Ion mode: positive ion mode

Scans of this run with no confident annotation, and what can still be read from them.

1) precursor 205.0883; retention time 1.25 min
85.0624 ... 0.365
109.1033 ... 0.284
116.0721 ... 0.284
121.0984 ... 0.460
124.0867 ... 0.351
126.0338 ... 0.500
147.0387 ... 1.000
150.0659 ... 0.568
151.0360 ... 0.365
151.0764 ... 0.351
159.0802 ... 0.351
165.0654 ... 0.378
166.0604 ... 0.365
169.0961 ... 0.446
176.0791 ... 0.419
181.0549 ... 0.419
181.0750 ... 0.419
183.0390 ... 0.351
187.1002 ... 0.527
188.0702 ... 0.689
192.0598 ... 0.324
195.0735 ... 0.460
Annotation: No formula scored well. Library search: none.

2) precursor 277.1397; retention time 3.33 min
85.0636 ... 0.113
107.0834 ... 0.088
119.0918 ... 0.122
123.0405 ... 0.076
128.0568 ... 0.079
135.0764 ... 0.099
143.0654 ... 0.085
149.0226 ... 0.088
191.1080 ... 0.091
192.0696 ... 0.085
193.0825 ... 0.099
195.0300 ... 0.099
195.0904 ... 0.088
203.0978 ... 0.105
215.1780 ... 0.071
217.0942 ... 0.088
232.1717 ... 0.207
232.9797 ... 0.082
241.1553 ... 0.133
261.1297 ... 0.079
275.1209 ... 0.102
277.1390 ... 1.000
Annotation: No formula scored well. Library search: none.

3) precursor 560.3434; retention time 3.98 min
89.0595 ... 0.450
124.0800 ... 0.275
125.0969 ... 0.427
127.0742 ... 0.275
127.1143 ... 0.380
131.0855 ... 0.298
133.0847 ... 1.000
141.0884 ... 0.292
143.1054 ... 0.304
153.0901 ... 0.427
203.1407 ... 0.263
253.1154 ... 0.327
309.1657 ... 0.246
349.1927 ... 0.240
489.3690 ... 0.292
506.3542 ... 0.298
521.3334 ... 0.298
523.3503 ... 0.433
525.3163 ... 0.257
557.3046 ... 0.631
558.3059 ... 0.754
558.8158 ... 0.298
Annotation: Fragments with one fitting formula: 131.0855 C10H11+, 89.0595 C4H9O2+. Commonly read as 89.0595 (polyethylene glycol unit), though other structures fit. No formula scored well. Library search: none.

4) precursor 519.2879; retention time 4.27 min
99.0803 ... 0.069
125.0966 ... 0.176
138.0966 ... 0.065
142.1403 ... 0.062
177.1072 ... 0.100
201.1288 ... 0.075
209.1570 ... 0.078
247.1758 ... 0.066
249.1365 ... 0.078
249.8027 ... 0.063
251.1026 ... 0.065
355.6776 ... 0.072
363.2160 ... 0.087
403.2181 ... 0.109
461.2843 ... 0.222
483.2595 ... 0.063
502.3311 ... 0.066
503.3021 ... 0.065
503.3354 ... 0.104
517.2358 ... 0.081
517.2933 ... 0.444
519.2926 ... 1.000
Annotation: Fragments with one fitting formula: 125.0966 C8H13O+, 99.0803 C6H11O+. No formula scored well. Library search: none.

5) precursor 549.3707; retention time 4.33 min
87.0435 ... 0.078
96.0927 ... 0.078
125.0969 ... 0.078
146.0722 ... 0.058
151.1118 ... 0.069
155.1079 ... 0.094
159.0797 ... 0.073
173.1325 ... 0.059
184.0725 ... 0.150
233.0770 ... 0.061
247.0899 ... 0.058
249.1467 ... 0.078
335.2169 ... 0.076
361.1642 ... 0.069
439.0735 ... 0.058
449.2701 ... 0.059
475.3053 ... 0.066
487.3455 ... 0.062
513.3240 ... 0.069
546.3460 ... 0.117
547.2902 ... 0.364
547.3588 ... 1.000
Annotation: Fragments with one fitting formula: 173.1325 C13H17+, 151.1118 C10H15O+, 87.0435 C4H7O2+. No formula scored well. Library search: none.

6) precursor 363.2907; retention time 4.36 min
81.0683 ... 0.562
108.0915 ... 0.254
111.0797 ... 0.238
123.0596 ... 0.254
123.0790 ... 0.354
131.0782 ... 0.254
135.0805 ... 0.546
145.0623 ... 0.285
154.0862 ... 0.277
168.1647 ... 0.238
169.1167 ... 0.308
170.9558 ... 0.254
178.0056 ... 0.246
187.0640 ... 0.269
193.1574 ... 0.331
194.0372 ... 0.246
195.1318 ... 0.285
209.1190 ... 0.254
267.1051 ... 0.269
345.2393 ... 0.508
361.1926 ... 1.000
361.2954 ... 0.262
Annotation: Fragments with one fitting formula: 154.0862 C8H12NO2+, 135.0805 C9H11O+. No formula scored well. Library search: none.

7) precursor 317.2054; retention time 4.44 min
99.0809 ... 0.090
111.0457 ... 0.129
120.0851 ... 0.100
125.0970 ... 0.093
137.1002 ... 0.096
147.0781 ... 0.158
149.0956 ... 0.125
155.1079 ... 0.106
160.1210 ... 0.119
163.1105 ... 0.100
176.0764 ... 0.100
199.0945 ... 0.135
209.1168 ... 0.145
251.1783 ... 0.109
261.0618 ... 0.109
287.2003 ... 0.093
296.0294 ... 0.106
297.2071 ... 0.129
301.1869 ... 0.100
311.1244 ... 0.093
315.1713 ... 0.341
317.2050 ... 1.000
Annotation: Fragments with one fitting formula: 99.0809 C6H11O+. No formula scored well. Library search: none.

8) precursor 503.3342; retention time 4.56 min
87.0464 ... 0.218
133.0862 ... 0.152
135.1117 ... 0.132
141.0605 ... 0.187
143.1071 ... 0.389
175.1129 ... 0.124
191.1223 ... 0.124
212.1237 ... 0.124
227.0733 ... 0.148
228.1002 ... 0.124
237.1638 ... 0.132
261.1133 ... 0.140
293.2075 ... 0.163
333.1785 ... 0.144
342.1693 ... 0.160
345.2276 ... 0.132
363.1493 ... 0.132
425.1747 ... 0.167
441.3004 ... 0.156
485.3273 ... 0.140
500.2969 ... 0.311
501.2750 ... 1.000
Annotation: Fragments with one fitting formula: 143.1071 C8H15O2+, 133.0862 C6H13O3+. Commonly read as 133.0862 (polyethylene glycol unit), though other structures fit. No formula scored well. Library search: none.
